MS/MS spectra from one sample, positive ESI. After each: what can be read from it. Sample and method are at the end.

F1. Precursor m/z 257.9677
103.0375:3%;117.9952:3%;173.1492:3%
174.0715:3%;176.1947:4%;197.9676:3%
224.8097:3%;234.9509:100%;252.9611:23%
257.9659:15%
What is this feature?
Reads as inorganic or metal-containing ion. tR 2.1 min.

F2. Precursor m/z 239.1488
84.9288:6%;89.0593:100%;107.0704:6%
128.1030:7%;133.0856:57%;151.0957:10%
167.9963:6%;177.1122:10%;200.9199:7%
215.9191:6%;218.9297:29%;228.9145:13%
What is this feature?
C10H23O6+; most likely C10H22O6 as [M+H]+. No structure assigned. tR 2.3 min.
Structure candidates for C10H22O6 [M+H]+, most likely first: pentaethylene glycol, OCCOCCOCCOCCOCCO: 0.31; something else: 0.69
Annotated peaks: 177.1122: C8H17O4+ loss of C2H6O2; 151.0957: C6H15O4+ loss of C4H8O2; 133.0856: C6H13O3+ loss of C4H10O3; 107.0704: C4H11O3+ loss of C6H12O3; 89.0593: C4H9O2+ loss of C6H14O4

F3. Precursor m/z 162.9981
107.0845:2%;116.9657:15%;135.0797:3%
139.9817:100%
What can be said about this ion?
Reads as inorganic or metal-containing ion. tR 2.5 min.

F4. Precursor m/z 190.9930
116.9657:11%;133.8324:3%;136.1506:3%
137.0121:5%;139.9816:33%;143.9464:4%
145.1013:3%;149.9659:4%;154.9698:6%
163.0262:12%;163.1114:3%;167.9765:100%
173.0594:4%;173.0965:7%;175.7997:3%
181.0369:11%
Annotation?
Reads as inorganic or metal-containing ion. tR 2.5 min.

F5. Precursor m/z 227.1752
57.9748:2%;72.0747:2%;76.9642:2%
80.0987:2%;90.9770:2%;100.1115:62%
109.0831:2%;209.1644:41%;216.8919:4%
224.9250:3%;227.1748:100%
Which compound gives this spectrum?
Tentatively 1,8-diazacyclotetradecane-2,7-dione, O=C1CCCCC(=O)NCCCCCCN1 (C12H22N2O2, [M+H]+). tR 2.9 min.
Structure candidates for C12H22N2O2 [M+H]+, most likely first: 1,8-diazacyclotetradecane-2,7-dione, O=C1CCCCC(=O)NCCCCCCN1: 0.63; something else: 0.37
Annotated peaks: 227.1748: precursor; 209.1644: C12H21N2O+ loss of H2O; 100.1115: C6H14N+ loss of C6H9NO2

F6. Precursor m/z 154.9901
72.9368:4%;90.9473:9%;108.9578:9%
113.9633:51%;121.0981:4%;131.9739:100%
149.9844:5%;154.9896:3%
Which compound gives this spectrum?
Reads as inorganic or metal-containing ion. tR 3.2 min.

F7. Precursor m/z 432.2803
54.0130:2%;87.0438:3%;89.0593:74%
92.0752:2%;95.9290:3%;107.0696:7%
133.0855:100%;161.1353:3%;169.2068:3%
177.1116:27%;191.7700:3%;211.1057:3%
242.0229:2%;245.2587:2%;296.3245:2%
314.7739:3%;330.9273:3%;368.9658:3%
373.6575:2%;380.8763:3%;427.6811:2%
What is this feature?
[M+NH4]+ of C18H38O10, probably Nonaethylene glycol, OCCOCCOCCOCCOCCOCCOCCOCCOCCO. Class: Organooxygen compounds. tR 3.4 min.
Structure candidates for C18H38O10 [M+NH4]+, most likely first: Nonaethylene glycol, OCCOCCOCCOCCOCCOCCOCCOCCOCCO: 0.84; something else: 0.16
Annotated peaks: 177.1116: C8H17O4+; 133.0855: C6H13O3+; 107.0696: C4H11O3+; 89.0593: C4H9O2+

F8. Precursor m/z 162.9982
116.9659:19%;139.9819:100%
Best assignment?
Reads as inorganic or metal-containing ion. tR 3.5 min.

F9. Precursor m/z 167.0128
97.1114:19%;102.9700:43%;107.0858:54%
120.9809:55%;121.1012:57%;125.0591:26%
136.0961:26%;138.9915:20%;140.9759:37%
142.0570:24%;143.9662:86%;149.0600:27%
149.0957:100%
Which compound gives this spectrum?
Reads as inorganic or metal-containing ion. This scan alone may not settle the call. tR 3.6 min.

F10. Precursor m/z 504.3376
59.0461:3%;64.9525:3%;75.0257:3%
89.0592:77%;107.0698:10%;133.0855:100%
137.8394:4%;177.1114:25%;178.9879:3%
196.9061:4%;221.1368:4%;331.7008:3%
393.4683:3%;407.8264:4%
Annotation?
Tentatively CCOCCOCCOCCOCCOCCOCCOCCOCCOCCOCCO (C22H46O11, [M+NH4]+). Class: Organooxygen compounds. tR 3.6 min.
Structure candidates for C22H46O11 [M+NH4]+, most likely first: CCOCCOCCOCCOCCOCCOCCOCCOCCOCCOCCO: 0.62; OCCOCCOCCOCCOCCCCOCCOCCOCCOCCOCCO: 0.03; something else: 0.35
Annotated peaks: 221.1368: C10H21O5+; 177.1114: C8H17O4+; 133.0855: C6H13O3+; 107.0698: C4H11O3+; 89.0592: C4H9O2+

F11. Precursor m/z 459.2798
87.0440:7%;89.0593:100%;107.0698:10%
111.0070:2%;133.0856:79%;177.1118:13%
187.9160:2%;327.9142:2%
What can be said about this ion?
[M+H]+ of C20H42O11, probably decaethylene glycol, OCCOCCOCCOCCOCCOCCOCCOCCOCCOCCO. Class: Organooxygen compounds. tR 3.6 min.
Structure candidates for C20H42O11 [M+H]+, most likely first: decaethylene glycol, OCCOCCOCCOCCOCCOCCOCCOCCOCCOCCO: 0.72; something else: 0.28
Annotated peaks: 177.1118: C8H17O4+; 133.0856: C6H13O3+; 107.0698: C4H11O3+; 89.0593: C4H9O2+; 87.0440: C4H7O2+

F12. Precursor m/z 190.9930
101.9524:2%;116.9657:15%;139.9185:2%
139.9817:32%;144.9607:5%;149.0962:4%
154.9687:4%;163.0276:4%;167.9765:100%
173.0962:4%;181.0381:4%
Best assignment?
Reads as inorganic or metal-containing ion. tR 3.7 min.

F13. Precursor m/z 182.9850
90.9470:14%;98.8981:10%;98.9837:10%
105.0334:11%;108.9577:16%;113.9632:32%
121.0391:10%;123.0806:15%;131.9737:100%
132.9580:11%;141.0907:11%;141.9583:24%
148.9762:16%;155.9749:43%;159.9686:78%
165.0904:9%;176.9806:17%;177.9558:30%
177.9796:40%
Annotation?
Reads as inorganic or metal-containing ion. tR 3.8 min.

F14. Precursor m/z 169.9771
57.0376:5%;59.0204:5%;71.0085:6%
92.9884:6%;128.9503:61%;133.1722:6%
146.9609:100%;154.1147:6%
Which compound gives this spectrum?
Reads as inorganic or metal-containing ion. This scan alone may not settle the call. tR 4.1 min.

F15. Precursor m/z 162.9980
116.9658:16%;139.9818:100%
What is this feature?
Reads as inorganic or metal-containing ion. tR 4.1 min.

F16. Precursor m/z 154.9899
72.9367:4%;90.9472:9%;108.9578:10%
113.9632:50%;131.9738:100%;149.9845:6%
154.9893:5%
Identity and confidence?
Reads as inorganic or metal-containing ion. tR 4.2 min.

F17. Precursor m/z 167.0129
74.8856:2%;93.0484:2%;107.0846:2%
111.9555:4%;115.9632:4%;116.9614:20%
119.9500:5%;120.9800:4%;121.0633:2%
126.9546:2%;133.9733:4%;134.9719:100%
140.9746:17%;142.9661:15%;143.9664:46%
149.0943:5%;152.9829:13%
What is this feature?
Reads as inorganic or metal-containing ion. tR 4.4 min.

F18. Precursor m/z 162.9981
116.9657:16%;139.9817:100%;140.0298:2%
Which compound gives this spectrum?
Reads as inorganic or metal-containing ion. tR 4.8 min.

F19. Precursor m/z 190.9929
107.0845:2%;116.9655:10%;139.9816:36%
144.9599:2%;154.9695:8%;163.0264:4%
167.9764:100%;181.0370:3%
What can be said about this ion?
Reads as inorganic or metal-containing ion. tR 4.8 min.

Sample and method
Mass spectrometer: LTQ Orbitrap Elite
Run type: blank
Title: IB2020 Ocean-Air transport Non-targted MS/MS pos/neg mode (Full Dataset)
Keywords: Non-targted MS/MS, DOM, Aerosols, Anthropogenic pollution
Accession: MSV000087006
